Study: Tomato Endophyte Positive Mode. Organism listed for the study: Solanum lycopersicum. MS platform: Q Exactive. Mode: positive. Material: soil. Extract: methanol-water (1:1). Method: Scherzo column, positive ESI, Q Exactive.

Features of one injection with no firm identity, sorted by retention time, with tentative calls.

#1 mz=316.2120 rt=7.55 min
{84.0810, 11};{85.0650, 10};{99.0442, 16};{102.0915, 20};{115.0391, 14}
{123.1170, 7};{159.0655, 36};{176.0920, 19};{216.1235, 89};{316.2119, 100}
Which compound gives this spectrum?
Tentatively COC(=O)CCC(=O)OCCN1C(C)(C)CC(O)CC1(C)C (C16H29NO5, [M+H]+).
Candidates for C16H29NO5 [M+H]+, with the chance of each: 0.65 COC(=O)CCC(=O)OCCN1C(C)(C)CC(O)CC1(C)C; 0.06 C=C(CC(=O)OC)OOCCN1C(C)(C)CC(O)CC1(C)C; 0.03 COC(=O)CCC(=O)OCCN1C(C)(C)CCC(O)C1(C)C; 0.26 other
Annotated peaks: 84.0810: C5H10N+; 85.0650: C5H9O+; 99.0442: C5H7O2+; 102.0915: C5H12NO+; 115.0391: C5H7O3+; 123.1170: C9H15+; 159.0655: C7H11O4+; 176.0920: C7H14NO4+; 216.1235: C10H18NO4+; 316.2119: precursor

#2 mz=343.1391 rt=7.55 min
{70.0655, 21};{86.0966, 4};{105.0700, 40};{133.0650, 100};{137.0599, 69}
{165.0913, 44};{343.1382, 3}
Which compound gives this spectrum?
Low-mass fragments fit 105.0700 C8H9+, 70.0655 C4H8N+. Formula: undetermined. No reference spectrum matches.

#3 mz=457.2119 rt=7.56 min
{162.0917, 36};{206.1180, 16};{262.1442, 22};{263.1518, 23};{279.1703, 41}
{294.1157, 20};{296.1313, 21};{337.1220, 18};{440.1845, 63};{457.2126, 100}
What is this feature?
Losses from the precursor: NH3 to 440.1845. Candidate ion formulas, none certain: C20H33N4O6S+ (100% of fragment height). If C20H33N4O6S+: assigned ions: 440.1845 C20H30N3O6S+, 337.1220 C16H21N2O4S+, 296.1313 C15H22NO3S+, 294.1157 C15H20NO3S+, 279.1703 C15H23N2O3+, 262.1442 C15H20NO3+, 206.1180 C12H16NO2+, 162.0917 C10H12NO+. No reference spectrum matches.
